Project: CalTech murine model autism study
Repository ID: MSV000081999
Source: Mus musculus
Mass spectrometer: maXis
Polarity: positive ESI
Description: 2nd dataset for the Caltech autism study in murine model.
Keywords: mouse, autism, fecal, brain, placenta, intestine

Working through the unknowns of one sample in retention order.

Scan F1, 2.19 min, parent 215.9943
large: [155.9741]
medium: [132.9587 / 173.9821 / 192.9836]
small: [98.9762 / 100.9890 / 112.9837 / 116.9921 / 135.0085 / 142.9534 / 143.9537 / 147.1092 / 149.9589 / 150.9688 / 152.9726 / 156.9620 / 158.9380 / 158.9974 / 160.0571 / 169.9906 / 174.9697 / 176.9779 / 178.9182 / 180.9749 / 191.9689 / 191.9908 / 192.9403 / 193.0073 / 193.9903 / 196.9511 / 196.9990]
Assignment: Reads as inorganic or metal-containing ion. Confidence 0.80.

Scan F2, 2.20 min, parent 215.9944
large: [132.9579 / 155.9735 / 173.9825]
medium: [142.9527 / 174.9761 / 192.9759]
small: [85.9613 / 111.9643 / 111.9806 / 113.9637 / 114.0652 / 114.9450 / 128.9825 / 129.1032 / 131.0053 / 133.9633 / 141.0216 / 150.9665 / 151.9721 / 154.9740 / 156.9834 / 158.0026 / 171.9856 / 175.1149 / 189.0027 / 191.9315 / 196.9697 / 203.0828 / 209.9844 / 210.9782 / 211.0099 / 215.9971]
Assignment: Reads as inorganic or metal-containing ion. Confidence 0.80.

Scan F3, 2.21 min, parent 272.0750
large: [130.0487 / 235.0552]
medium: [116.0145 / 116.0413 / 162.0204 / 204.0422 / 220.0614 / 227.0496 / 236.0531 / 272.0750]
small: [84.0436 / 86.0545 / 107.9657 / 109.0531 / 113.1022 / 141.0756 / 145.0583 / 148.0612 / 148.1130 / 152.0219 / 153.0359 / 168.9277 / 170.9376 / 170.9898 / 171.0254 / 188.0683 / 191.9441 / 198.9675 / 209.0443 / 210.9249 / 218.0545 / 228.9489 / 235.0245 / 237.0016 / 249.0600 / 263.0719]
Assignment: Ion formula probably C10H11N5NaO3+. This ion alone may not settle the call.

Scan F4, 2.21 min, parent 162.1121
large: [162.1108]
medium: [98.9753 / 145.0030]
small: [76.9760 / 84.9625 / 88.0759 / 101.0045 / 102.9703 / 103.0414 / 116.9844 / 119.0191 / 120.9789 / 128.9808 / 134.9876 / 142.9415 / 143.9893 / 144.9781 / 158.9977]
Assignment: Ion formula probably C7H16NO3+. This scan alone may not settle the call.

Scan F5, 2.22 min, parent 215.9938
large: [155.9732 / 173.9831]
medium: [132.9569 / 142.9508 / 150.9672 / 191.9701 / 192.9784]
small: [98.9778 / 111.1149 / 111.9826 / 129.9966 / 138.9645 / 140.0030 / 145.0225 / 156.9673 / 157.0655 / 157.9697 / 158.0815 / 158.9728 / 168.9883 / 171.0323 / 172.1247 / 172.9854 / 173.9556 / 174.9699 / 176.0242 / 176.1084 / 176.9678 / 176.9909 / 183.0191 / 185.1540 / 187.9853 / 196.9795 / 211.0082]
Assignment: Reads as inorganic or metal-containing ion. Confidence 0.80.

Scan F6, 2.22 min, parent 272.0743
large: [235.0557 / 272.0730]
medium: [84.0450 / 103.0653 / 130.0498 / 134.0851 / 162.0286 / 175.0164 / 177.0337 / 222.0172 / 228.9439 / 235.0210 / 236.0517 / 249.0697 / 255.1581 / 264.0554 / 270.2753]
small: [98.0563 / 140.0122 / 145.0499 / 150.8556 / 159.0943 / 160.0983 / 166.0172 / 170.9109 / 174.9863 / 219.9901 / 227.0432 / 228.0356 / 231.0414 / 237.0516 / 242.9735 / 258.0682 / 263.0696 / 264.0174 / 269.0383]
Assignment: Ion formula probably C10H11N5NaO3+. This ion alone may not settle the call. Much of the strong signal is not assigned to this ion.

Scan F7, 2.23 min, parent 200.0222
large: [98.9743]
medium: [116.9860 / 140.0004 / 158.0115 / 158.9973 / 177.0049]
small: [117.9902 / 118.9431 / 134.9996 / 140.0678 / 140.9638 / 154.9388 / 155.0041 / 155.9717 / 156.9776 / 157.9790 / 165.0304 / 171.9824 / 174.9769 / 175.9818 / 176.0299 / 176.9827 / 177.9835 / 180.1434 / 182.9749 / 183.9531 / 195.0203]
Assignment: Reads as calcium adduct ion (CaC6H10NO4+). Confidence 0.97.

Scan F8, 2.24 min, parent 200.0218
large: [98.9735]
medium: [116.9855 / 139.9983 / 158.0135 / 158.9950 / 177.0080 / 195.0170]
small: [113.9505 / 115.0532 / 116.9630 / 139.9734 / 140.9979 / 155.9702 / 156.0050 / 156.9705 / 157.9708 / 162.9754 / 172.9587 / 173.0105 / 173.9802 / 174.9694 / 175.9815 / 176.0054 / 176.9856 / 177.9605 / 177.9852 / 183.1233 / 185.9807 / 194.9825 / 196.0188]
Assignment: Reads as calcium adduct ion (CaC6H10NO4+). Confidence 0.97.

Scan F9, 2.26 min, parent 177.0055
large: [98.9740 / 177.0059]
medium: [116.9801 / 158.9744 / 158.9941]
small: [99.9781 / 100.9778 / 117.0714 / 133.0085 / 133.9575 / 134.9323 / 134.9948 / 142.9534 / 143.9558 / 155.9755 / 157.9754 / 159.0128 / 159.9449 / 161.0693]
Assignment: Reads as inorganic or metal-containing ion. This scan alone may not settle the call. Confidence 0.74.

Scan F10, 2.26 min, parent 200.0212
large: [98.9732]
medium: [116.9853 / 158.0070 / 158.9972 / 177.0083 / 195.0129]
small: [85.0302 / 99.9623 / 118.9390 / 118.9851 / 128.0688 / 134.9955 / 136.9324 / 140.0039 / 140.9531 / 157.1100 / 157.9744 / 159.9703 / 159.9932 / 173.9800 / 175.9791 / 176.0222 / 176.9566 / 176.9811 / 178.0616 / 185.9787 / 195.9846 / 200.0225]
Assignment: Reads as calcium adduct ion (CaC6H10NO4+). Confidence 0.97.

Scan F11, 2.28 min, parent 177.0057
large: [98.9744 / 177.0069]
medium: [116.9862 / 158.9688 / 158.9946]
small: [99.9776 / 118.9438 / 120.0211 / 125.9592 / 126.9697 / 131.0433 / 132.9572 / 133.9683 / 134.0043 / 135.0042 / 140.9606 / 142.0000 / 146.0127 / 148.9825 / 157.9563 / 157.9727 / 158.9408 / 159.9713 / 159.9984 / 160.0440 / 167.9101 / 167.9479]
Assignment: Reads as inorganic or metal-containing ion. Confidence 0.65.

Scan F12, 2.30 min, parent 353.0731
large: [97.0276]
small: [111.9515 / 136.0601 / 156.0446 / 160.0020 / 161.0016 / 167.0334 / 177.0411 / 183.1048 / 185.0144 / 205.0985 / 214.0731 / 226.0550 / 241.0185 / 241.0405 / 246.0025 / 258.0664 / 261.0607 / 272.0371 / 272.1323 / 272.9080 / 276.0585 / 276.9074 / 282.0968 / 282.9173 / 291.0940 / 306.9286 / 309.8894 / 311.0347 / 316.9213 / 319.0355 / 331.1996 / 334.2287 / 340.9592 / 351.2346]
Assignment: [M+NH4]+ of C11H14NO9P; best candidate, uncertain: nicotinate mononucleotide, O=C([O-])c1ccc[n+](C2OC(COP(=O)(O)O)C(O)C2O)c1. This scan alone may not settle the call. Confidence 0.51.
Peak assignments: 97.0276 C5H5O2+ | 136.0601 C4H10NO4+ | 167.0334 C8H7O4+ (C3H11N2O5P lost) | 177.0411 C5H10N2O3P+ (C6H8O6 lost) | 205.0985 C9H18O3P+ (C2N2O6 lost) | 261.0607 C9H14N2O5P+ (C2H4O4 lost)
Chance of each structure for C11H14NO9P [M+NH4]+: nicotinate mononucleotide, O=C([O-])c1ccc[n+](C2OC(COP(=O)(O)O)C(O)C2O)c1 0.51 | not listed 0.49

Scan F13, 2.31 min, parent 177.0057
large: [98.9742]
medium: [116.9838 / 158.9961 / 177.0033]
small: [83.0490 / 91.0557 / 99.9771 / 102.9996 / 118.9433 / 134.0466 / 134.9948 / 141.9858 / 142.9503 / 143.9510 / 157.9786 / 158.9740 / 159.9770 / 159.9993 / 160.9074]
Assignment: Reads as inorganic or metal-containing ion. Confidence 0.80.

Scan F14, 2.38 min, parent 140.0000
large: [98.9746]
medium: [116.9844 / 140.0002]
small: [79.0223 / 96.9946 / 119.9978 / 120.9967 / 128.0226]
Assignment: Reads as inorganic or metal-containing ion. Confidence 0.80.

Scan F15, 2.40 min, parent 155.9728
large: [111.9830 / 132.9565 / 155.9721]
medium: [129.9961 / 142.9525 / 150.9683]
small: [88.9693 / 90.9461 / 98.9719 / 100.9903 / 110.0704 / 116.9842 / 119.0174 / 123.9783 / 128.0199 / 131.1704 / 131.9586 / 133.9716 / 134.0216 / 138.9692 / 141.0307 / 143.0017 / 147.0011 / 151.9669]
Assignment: Reads as inorganic or metal-containing ion. Confidence 0.80.

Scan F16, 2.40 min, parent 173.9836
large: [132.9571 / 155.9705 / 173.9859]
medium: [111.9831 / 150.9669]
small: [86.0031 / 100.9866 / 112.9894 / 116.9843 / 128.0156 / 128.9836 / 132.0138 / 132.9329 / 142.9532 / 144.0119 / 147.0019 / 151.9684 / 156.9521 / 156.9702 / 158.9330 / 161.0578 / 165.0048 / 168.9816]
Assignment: Reads as inorganic or metal-containing ion. Confidence 0.80.
